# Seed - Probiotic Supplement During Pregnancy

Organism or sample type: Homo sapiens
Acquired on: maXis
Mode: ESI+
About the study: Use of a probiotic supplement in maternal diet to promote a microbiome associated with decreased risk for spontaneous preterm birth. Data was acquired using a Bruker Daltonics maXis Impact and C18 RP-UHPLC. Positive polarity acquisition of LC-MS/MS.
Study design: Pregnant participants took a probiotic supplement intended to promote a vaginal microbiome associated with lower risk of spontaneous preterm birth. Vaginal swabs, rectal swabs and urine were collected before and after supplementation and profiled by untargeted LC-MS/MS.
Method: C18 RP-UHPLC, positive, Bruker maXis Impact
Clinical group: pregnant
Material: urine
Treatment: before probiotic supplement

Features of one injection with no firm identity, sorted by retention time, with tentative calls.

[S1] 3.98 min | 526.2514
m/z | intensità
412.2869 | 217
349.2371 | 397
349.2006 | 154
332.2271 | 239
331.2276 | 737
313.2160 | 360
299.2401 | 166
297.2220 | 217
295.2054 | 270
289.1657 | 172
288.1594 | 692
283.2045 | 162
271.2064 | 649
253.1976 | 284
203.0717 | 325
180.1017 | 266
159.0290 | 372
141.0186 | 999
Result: Ion formula probably C22H40NO13+. Estimated probability 0.53.
Annotated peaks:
  141.0186 = C6H5O4+
  159.0290 = C6H7O5+
  180.1017 = C10H14NO2+
  203.0717 = C12H11O3+
  271.2064 = C19H27O+
  288.1594 = C17H22NO3+
  297.2220 = C21H29O+
  313.2160 = C21H29O2+
  331.2276 = C21H31O3+
  349.2371 = C21H33O4+

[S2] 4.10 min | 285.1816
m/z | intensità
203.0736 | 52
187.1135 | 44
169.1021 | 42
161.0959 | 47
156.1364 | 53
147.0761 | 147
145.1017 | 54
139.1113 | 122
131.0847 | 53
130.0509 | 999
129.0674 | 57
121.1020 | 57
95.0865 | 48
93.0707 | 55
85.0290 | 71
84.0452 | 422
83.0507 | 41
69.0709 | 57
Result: C14H25N2O4+; most likely C14H24N2O4 as [M+H]+. No structure assigned. Class: Carboxylic acids and derivatives. Estimated probability 0.73.
Annotated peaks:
  69.0709 = C5H9+
  84.0452 = C4H6NO+
  85.0290 = C4H5O2+
  93.0707 = C7H9+
  95.0865 = C7H11+
  121.1020 = C9H13+
  130.0509 = C5H8NO3+
  139.1113 = C9H15O+
  145.1017 = C11H13+
  147.0761 = C5H11N2O3+
  161.0959 = C11H13O+
  169.1021 = C13H13+

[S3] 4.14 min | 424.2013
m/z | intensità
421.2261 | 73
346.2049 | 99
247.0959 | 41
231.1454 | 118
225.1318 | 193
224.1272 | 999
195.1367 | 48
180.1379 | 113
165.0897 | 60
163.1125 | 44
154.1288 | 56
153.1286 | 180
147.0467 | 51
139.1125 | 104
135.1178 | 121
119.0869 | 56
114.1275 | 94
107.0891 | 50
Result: By mass alone: 153.1286 C10H17O+, 139.1125 C9H15O+, 135.1178 C10H15+, 114.1275 C7H16N+.

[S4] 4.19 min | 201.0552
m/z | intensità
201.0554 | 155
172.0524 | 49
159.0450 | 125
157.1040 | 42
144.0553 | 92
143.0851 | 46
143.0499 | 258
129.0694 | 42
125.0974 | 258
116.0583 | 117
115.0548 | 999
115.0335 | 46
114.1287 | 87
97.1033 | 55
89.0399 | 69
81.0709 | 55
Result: Ion formula probably C12H9O3+. This spectrum alone may not be enough to confirm it. Estimated probability 0.84.
Annotated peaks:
  115.0548 = C9H7+ (C3H2O3 lost)
  129.0694 = C10H9+ (C2O3 lost)
  143.0499 = C10H7O+ (C2H2O2 lost)
  159.0450 = C10H7O2+ (C2H2O lost)
  201.0554 = C12H9O3+ precursor
Possible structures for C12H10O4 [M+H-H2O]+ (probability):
  0.30 Piperic Acid, O=C(O)C=CC=Cc1ccc2c(c1)OCO2
  0.70 other

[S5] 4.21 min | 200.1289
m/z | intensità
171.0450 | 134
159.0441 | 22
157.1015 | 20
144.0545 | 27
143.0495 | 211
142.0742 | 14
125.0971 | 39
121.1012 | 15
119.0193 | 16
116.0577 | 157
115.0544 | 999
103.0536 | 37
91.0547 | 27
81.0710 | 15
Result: Ion formula probably C10H18NO3+. Estimated probability 0.73.
Annotated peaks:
  115.0544 = C9H7+ (CH11NO3 lost)

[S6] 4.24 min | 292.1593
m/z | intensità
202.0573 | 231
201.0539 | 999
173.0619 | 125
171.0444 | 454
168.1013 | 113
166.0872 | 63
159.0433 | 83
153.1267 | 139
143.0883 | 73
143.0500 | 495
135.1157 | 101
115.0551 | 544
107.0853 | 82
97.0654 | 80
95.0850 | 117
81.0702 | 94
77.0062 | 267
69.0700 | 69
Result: By mass alone: 115.0551 C9H7+, 97.0654 C6H9O+, 81.0702 C6H9+, 69.0700 C5H9+.

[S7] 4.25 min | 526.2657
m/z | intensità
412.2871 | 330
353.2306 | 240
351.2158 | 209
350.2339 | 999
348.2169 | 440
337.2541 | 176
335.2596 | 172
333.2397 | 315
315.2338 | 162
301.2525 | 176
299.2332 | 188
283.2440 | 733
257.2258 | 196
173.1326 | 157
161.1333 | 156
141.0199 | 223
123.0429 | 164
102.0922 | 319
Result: Ion formula probably C26H40NO10+. Estimated probability 0.79.
Annotated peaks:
  161.1333 = C12H17+
  173.1326 = C13H17+
  283.2440 = C21H31+
  301.2525 = C21H33O+
  315.2338 = C21H31O2+
  335.2596 = C21H35O3+
  337.2541 = C24H33O+
  348.2169 = C20H30NO4+
  350.2339 = C20H32NO4+

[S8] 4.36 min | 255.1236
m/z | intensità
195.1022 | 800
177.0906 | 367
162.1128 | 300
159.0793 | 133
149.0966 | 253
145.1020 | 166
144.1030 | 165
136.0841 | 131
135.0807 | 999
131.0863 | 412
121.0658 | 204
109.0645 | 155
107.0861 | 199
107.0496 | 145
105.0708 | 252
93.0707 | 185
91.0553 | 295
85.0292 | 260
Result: C13H19O5+; most likely C13H18O5 as [M+H]+. No structure assigned. Estimated probability 0.89.
Annotated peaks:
  85.0292 = C4H5O2+
  91.0553 = C7H7+
  93.0707 = C7H9+
  105.0708 = C8H9+
  107.0496 = C7H7O+
  107.0861 = C8H11+
  109.0645 = C7H9O+
  121.0658 = C8H9O+
  131.0863 = C10H11+
  135.0807 = C9H11O+
  145.1020 = C11H13+
  149.0966 = C10H13O+
  195.1022 = C11H15O3+ (C2H4O2 lost)
Possible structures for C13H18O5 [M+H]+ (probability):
  0.26 3,4-dimethyl-5-carboxyethyl-2-furanbutanoic acid, Cc1c(CCCC(=O)O)oc(CCC(=O)O)c1C
  0.11 4-methyl-5-carboxyethyl-2-furanpentanoic acid, Cc1cc(CCCCC(=O)O)oc1CCC(=O)O
  0.09 CC1CCC2CC(=O)OC3OC4CCC1C23OO4
  0.05 CC12CCC3CCCC4CC(=O)OC(O1)C34OO2
  0.04 CC12OCCC3(CCCC4CC(=O)OCC43O1)O2
  0.45 other

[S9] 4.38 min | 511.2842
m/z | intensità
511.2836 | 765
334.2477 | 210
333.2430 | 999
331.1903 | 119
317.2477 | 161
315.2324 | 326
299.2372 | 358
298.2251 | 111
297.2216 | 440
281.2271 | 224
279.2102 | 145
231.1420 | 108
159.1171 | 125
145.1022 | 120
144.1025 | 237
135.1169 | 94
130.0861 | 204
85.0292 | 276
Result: By mass alone: 159.1171 C12H15+, 145.1022 C11H13+, 144.1025 C7H14NO2+, 135.1169 C10H15+, 85.0292 C4H5O2+. Candidate ion formulas, none certain: C26H43N2O6S+, score 0.23.

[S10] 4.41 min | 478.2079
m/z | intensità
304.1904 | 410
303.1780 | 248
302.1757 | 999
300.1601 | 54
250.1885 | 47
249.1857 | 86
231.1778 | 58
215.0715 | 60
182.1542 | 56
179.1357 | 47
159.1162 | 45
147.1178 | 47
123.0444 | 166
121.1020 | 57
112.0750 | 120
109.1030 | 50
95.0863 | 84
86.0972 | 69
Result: Ion formula probably C24H32NO9+. Estimated probability 0.79.
Annotated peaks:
  86.0972 = C5H12N+
  95.0863 = C7H11+
  121.1020 = C9H13+
  123.0444 = C7H7O2+
  147.1178 = C11H15+
  182.1542 = C11H20NO+
  215.0715 = C13H11O3+
  249.1857 = C16H25O2+
  300.1601 = C18H22NO3+
  302.1757 = C18H24NO3+

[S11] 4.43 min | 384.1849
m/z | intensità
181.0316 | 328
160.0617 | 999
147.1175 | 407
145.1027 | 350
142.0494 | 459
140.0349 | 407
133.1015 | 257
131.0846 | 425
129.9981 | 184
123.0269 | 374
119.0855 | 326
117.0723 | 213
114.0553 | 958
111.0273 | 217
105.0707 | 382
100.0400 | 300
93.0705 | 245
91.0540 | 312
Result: By mass alone: 147.1175 C11H15+, 140.0349 C6H6NO3+, 133.1015 C10H13+, 119.0855 C9H11+, 114.0553 C5H8NO2+, 105.0707 C8H9+, 100.0400 C4H6NO2+, 93.0705 C7H9+, 91.0540 C7H7+. Commonly read as 91.0540 (benzyl or tropylium), though other structures fit.

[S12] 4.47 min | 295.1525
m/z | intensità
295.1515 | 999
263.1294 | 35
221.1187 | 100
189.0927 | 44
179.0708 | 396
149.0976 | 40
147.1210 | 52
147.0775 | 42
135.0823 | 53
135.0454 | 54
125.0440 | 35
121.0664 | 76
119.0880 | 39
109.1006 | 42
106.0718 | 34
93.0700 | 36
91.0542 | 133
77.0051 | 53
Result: The ion is C14H24NaO5+. Another ion of the same compound would help confirm this.

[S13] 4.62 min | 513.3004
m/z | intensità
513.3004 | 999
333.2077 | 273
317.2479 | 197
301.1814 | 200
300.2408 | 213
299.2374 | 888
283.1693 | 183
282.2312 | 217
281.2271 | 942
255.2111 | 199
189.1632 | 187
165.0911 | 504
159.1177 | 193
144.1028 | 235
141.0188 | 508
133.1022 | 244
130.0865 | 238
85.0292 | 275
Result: Candidate ion formulas, none certain: C26H45N2O6S+, score 0.53. Assuming C26H45N2O6S+: fragment formulas: 333.2077 C20H29O4+, 317.2479 C21H33O2+, 301.1814 C19H25O3+, 299.2374 C21H31O+, 283.1693 C11H27N2O4S+, 281.2271 C21H29+, 255.2111 C19H27+, 165.0911 C10H13O2+, 159.1177 C12H15+, 144.1028 C7H14NO2+, 141.0188 C6H5O4+, 133.1022 C10H13+, 130.0865 C6H12NO2+, 85.0292 C4H5O2+.

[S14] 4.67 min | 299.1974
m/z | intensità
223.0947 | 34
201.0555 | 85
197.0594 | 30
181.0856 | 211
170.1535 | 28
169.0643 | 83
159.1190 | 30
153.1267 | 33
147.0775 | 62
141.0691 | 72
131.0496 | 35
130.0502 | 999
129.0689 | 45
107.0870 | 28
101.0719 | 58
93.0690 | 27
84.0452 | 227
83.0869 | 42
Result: By mass alone: 130.0502 C5H8NO3+, 101.0719 C4H9N2O+, 84.0452 C4H6NO+. Commonly read as 84.0452 (glutamate or glutamine fragment), though other structures fit.

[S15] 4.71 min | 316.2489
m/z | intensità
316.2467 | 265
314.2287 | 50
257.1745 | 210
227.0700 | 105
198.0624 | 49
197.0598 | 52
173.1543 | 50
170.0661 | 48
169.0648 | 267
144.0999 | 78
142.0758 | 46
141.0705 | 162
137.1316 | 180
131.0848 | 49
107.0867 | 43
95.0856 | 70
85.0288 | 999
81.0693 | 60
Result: The ion is C17H34NO4+. Class: Fatty Acyls. This scan alone may not settle the call. Estimated probability 0.98.
Annotated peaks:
  81.0693 = C6H9+
  85.0288 = C4H5O2+
  95.0856 = C7H11+
  107.0867 = C8H11+
  141.0705 = C11H9+
  173.1543 = C10H21O2+
  316.2467 = C17H34NO4+ precursor

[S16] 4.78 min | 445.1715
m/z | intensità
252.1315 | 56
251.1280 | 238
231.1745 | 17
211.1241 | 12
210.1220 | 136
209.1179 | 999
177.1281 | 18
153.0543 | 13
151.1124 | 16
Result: C20H29O11+; most likely C20H28O11 as [M+H]+. No structure assigned. Estimated probability 0.90.
Annotated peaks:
  209.1179 = C12H17O3+
  251.1280 = C14H19O4+
Possible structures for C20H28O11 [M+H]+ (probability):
  0.11 CCCCCc1oc(CCC(=O)OC2OC(C(=O)O)C(O)C(O)C2O)c(C(=O)O)c1C (in silico)
  0.89 other

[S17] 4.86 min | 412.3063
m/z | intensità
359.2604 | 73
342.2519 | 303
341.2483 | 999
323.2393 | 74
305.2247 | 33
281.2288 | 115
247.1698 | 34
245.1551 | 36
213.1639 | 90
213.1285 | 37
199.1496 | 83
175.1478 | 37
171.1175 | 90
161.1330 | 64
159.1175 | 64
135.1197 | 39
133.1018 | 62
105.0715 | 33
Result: Likely Norcholic acid, CC(CC(=O)O)C1CCC2C3C(O)CC4CC(O)CCC4(C)C3CC(O)C12C or a close isomer (C23H38O5, [M+NH4]+). Class: Steroids and steroid derivatives. Estimated probability 0.85.
Annotated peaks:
  133.1018 = C10H13+
  159.1175 = C12H15+
  161.1330 = C12H17+
  171.1175 = C13H15+
  199.1496 = C15H19+
  213.1639 = C16H21+
  323.2393 = C23H31O+ (H11NO4 lost)
  341.2483 = C23H33O2+ (H9NO3 lost)
  359.2604 = C23H35O3+ (2 H2O + NH3 lost)
Possible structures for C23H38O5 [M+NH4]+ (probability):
  0.47 Norcholic acid, CC(CC(=O)O)C1CCC2C3C(O)CC4CC(O)CCC4(C)C3CC(O)C12C
  0.10 CC(CCC(=O)O)C1CCC2C1C(O)CC1C2C(O)CC2CC(O)CCC21C
  0.06 Noravicholic acid, CC(CC(=O)O)C1C(O)CC2C3C(O)CC4CC(O)CCC4(C)C3CCC21C
  0.05 CC12CCC(O)CC1CC(O)C1C2CC(O)C2(C)C(CCCC(=O)O)CCC12
  0.32 other

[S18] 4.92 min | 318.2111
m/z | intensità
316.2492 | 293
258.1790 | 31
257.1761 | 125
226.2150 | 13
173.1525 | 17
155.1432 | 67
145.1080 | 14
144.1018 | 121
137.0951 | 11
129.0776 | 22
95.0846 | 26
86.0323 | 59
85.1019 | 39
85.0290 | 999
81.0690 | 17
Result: By mass alone: 85.0290 C4H5O2+. Candidate ion formulas, none certain: C16H32NO3S+, score 0.28.

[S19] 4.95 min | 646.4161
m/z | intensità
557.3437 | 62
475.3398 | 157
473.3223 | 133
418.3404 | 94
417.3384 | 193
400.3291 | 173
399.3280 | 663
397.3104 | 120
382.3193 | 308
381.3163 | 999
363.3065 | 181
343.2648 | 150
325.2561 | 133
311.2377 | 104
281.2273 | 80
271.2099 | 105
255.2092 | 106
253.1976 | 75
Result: The ion is C33H60NO11+. This scan alone may not settle the call.

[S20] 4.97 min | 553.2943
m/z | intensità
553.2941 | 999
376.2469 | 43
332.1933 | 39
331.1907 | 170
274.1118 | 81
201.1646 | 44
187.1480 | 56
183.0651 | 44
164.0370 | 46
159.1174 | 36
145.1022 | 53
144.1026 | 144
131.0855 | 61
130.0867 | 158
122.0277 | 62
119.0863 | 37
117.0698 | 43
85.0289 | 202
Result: By mass alone: 159.1174 C12H15+, 145.1022 C11H13+, 144.1026 C7H14NO2+, 131.0855 C10H11+, 130.0867 C6H12NO2+, 119.0863 C9H11+, 117.0698 C9H9+, 85.0289 C4H5O2+.

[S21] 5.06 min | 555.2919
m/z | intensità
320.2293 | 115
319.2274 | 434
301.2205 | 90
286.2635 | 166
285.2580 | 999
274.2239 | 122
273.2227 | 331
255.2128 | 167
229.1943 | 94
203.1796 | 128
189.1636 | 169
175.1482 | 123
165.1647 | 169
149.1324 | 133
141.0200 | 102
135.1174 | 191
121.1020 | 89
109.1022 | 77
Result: By mass alone: 165.1647 C12H21+, 149.1324 C11H17+, 135.1174 C10H15+, 121.1020 C9H13+, 109.1022 C8H13+.

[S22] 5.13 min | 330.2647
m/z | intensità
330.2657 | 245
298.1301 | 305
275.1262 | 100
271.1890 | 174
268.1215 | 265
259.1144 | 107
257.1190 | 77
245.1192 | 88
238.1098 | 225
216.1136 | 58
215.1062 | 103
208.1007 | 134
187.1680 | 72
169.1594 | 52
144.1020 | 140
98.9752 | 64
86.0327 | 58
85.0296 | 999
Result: The ion is C18H36NO4+.

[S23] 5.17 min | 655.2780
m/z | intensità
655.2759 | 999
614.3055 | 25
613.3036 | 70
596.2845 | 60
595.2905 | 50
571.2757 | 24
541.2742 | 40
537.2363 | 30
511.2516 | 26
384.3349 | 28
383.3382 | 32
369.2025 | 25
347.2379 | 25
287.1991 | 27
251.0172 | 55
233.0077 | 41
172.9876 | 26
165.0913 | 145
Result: Ion formula probably C36H39N4O8+. Estimated probability 0.74.
Annotated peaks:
  165.0913 = C10H13O2+
  251.0172 = C9H5N3O6+•
  287.1991 = C17H25N3O+•
  347.2379 = C25H31O+
  369.2025 = C18H29N2O6+
  537.2363 = C28H33N4O7+
  655.2759 = C36H39N4O8+ precursor

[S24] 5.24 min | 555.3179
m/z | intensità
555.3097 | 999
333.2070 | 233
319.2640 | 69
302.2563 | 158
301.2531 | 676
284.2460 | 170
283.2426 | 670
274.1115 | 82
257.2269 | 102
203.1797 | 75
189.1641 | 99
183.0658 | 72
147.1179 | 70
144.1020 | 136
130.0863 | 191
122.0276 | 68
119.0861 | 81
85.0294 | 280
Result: By mass alone: 147.1179 C11H15+, 119.0861 C9H11+, 85.0294 C4H5O2+.

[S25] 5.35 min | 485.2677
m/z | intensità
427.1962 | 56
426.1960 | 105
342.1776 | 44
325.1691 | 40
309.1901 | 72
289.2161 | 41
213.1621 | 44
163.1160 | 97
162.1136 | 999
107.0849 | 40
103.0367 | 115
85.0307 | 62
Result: Neutral losses: C3H9N to 426.1960. By mass alone: 162.1136 C7H16NO3+.
